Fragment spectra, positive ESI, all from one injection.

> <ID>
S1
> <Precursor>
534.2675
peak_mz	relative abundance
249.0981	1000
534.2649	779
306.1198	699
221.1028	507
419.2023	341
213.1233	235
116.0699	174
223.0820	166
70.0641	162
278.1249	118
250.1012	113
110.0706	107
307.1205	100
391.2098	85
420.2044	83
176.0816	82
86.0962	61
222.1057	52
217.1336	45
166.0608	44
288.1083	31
Fragment formulas: 419.2023 C19H27N6O5+, 306.1198 C13H16N5O4+, 213.1233 C10H17N2O3+, 116.0699 C5H10NO2+, 110.0706 C5H8N3+, 70.0641 C4H8N+. Likely formula C24H35N7O7 ([M+H]+, ion C24H36N7O7+). Class: Polypeptides. Estimated probability 0.82. Observed at 228 s.
Possible structures for C24H35N7O7 [M+H]+ (probability): CC(C)CC(NC(=O)CNC(=O)C(Cc1cnc[nH]1)NC(=O)C1CCC(=O)N1)C(=O)N1CCCC1C(=O)O (in silico) (8%); CCC(C)C(NC(=O)CNC(=O)C(Cc1cnc[nH]1)NC(=O)C1CCC(=O)N1)C(=O)N1CCCC1C(=O)O (in silico) (5%); something else (87%)

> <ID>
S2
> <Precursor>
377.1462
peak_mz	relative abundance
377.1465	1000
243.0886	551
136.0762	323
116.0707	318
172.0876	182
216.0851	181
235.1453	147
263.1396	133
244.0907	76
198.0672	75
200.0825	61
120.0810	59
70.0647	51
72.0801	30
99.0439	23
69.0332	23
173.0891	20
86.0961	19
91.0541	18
Peaks explained: 243.0886 C12H11N4O2+, 136.0762 C8H10NO+. Likely Riboflavin, Cc1cc2nc3c(=O)[nH]c(=O)nc-3n(CC(O)C(O)C(O)CO)c2cc1C (C17H20N4O6, [M+H]+). Class: Pteridines and derivatives. Estimated probability 0.71. Observed at 245 s.
Possible structures for C17H20N4O6 [M+H]+ (probability): Riboflavin, Cc1cc2nc3c(=O)[nH]c(=O)nc-3n(CC(O)C(O)C(O)CO)c2cc1C (71%); Cc1cc2nc3[nH]c(=O)n(CC(O)C(O)C(O)CO)c(=O)c3nc2cc1C (10%); Cc1cccc2c1nc1c(=O)n(C)c(=O)nc-1n2CC(O)C(O)C(O)CO (5%); Cc1cc2nc(-c3nnco3)c(=O)n(CC(O)C(O)C(O)CO)c2cc1C (4%); something else (10%)

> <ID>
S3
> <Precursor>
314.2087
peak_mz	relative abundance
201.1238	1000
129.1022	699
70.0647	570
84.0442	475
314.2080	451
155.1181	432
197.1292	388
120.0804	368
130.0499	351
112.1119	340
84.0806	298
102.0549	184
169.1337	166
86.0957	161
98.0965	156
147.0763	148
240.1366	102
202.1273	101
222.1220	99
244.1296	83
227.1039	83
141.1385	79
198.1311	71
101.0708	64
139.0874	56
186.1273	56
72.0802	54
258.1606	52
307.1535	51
Assigned ions: 201.1238 C9H17N2O3+, 129.1022 C6H13N2O+, 70.0647 C4H8N+. Likely formula C15H27N3O4 ([M+H]+, ion C15H28N3O4+). Estimated probability 0.71. Observed at 223 s.

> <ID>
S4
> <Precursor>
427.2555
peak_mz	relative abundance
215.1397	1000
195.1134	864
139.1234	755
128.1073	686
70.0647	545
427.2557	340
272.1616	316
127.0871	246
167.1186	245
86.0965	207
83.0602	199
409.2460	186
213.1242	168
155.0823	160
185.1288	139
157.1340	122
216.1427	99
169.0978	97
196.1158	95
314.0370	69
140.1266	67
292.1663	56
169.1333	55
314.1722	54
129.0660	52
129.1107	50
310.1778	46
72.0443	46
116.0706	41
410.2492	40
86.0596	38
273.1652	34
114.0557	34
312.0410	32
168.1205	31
Main product ions: 272.1616 C12H22N3O4+, 215.1397 C10H19N2O3+, 195.1134 C10H15N2O2+, 139.1234 C8H15N2+, 128.1073 C7H14NO+, 70.0647 C4H8N+. Likely formula C20H34N4O6 ([M+H]+, ion C20H35N4O6+). Estimated probability 0.81. Observed at 253 s.

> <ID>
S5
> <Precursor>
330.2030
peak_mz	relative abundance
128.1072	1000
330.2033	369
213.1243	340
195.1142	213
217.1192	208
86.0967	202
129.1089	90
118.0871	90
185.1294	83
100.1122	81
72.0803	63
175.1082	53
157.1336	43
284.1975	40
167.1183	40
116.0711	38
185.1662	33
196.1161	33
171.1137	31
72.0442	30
Fragment formulas: 213.1243 C10H17N2O3+, 195.1142 C10H15N2O2+, 128.1072 C7H14NO+. Likely formula C15H27N3O5 ([M+H]+, ion C15H28N3O5+). Class: Carboxylic acids and derivatives. Estimated probability 0.84. Observed at 255 s.

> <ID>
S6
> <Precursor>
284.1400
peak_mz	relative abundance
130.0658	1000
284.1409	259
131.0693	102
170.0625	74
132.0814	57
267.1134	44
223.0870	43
Fragments: 267.1134 C16H15N2O2+, 223.0870 C14H11N2O+, 132.0814 C9H10N+, 130.0658 C9H8N+. [M+H]+ of C16H17N3O2; probably cyclo(L-Trp-L-Pro), O=C1NC(Cc2c[nH]c3ccccc23)C(=O)N2CCCC12 or a near isomer. Estimated probability 0.78. Observed at 287 s.
Possible structures for C16H17N3O2 [M+H]+ (probability): cyclo(L-Trp-L-Pro), O=C1NC(Cc2c[nH]c3ccccc23)C(=O)N2CCCC12 (78%); something else (22%)

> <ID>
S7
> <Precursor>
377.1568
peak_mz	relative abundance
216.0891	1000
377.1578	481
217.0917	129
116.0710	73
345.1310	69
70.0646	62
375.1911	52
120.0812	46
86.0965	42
Likely formula C16H20N6O5 ([M+H]+, ion C16H21N6O5+). Estimated probability 0.73. Observed at 260 s.
Possible structures for C16H20N6O5 [M+H]+ (probability): COC(=O)NC(CCc1c(C)nc2n(C)c3nc[nH]c3c(=O)n12)C(=O)OC (48%); something else (52%)

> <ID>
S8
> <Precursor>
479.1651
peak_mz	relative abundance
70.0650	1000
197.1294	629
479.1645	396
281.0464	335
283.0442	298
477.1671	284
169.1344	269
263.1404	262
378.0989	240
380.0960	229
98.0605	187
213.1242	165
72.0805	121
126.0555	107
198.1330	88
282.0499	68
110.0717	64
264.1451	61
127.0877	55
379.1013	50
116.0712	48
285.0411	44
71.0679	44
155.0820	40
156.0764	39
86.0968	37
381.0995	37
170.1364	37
Low-mass fragments fit 169.1344 C9H17N2O+, 127.0877 C6H11N2O+, 126.0555 C6H8NO2+, 72.0805 C4H10N+, 70.0650 C4H8N+. Commonly read as 70.0650 (proline immonium), though other structures fit. Observed at 266 s.

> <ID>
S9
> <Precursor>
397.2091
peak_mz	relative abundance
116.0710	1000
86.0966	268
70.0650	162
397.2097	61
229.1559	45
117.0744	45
Fragment formulas: 116.0710 C5H10NO2+, 86.0966 C5H12N+. Likely formula C18H28N4O6 ([M+H]+, ion C18H29N4O6+). Class: Polypeptides. Estimated probability 0.87. Observed at 265 s.
Possible structures for C18H28N4O6 [M+H]+ (probability): CC(C)CC(NC(=O)CNC(=O)C1CCC(=O)N1)C(=O)N1CCCC1C(=O)O (in silico) (14%); CCC(C)C(NC(=O)CNC(=O)C1CCC(=O)N1)C(=O)N1CCCC1C(=O)O (in silico) (6%); something else (80%)

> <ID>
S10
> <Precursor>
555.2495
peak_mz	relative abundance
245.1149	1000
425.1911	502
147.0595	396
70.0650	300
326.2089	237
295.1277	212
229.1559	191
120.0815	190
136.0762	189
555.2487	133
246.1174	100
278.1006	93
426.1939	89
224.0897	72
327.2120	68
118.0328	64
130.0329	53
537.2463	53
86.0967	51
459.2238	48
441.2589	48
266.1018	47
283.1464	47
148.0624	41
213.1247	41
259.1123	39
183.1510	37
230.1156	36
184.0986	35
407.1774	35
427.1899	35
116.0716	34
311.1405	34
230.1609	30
Low-mass fragments fit 136.0762 C8H10NO+, 120.0815 C8H10N+, 86.0967 C5H12N+, 70.0650 C4H8N+. Commonly read as 136.0762 (tyrosine immonium), 120.0815 (phenylalanine immonium), 70.0650 (proline immonium), though other structures fit. Observed at 283 s.

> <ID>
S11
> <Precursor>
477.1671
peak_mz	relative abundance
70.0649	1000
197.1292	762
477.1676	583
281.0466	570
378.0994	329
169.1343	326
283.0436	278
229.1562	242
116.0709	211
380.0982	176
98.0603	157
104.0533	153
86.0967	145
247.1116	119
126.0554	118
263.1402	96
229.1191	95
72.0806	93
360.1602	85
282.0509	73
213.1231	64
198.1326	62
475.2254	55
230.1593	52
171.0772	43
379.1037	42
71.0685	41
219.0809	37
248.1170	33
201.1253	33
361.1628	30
Ranked ion formulas (unconfirmed): C26H25N2O7+, score 0.10. Low-mass fragments fit 169.1343 C9H17N2O+, 116.0709 C5H10NO2+, 86.0967 C5H12N+, 72.0806 C4H10N+, 70.0649 C4H8N+. Commonly read as 70.0649 (proline immonium), though other structures fit. Observed at 263 s.

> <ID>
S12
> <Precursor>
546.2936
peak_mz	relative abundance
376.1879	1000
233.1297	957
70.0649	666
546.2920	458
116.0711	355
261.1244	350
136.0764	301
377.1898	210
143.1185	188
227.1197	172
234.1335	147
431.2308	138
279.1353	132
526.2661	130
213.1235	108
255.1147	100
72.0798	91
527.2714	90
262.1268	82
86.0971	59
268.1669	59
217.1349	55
Tentatively CC(N)C(=O)NC(C(=O)N1CCCC1C(=O)NC(Cc1ccc(O)cc1)C(=O)N1CCCC1C(=O)O)C(C)C or a related isomer (C27H39N5O7, [M+H]+). Class: Polypeptides. Estimated probability 0.54. Observed at 275 s.
Possible structures for C27H39N5O7 [M+H]+ (probability): CC(N)C(=O)NC(C(=O)N1CCCC1C(=O)NC(Cc1ccc(O)cc1)C(=O)N1CCCC1C(=O)O)C(C)C (54%); something else (46%)

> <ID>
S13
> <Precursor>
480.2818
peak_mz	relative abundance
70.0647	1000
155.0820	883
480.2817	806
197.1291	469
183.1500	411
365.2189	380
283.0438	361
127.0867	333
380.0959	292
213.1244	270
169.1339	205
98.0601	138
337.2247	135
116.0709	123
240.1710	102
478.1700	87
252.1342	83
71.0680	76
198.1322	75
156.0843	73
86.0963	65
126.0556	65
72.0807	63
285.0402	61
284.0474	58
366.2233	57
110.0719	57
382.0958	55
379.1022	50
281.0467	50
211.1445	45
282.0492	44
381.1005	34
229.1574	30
Likely formula C23H37N5O6 ([M+H]+, ion C23H38N5O6+). Class: Polypeptides. A better scan would help confirm this. Estimated probability 0.86. Observed at 249 s.
Possible structures for C23H37N5O6 [M+H]+ (probability): CCC(C)C(NC(=O)C1CCCN1C(=O)CNC(=O)C1CCCN1)C(=O)N1CCCC1C(=O)O (46%); CC(C)CC(NC(=O)C1CCCN1C(=O)CNC(=O)C1CCCN1)C(=O)N1CCCC1C(=O)O (in silico) (3%); something else (51%)

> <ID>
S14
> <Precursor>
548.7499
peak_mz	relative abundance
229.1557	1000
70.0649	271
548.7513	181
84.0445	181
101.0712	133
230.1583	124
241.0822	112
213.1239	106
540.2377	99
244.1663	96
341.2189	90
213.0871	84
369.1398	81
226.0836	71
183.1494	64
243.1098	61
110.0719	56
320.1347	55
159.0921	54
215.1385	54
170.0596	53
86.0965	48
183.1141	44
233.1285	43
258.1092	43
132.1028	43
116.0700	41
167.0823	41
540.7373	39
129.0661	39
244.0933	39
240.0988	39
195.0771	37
Low-mass fragments fit 101.0712 C4H9N2O+, 84.0445 C4H6NO+, 70.0649 C4H8N+. Commonly read as 84.0445 (glutamate or glutamine fragment), 70.0649 (proline immonium), though other structures fit. Observed at 242 s.

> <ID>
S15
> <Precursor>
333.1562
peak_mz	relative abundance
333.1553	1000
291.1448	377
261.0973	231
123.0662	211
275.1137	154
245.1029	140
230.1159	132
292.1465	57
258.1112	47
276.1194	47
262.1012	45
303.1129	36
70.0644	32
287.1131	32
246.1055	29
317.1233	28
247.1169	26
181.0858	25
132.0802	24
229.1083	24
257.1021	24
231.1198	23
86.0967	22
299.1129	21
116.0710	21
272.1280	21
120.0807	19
Fragments: 291.1448 C14H19N4O3+, 261.0973 C12H13N4O3+. [M+H]+ of C16H20N4O4; best candidate, uncertain: COc1cc(Cc2cnc(NC(C)=O)nc2N)cc(OC)c1OC. Estimated probability 0.54. Observed at 228 s.
Possible structures for C16H20N4O4 [M+H]+ (probability): COc1cc(Cc2cnc(NC(C)=O)nc2N)cc(OC)c1OC (54%); COc1cc(Cc2cnc(N)nc2NC(C)=O)cc(OC)c1OC (in silico) (4%); something else (42%)

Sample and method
Source: Burkholderia thailandensis
Instrument: impact II
Sample metadata: material: bacterial culture extract
Repository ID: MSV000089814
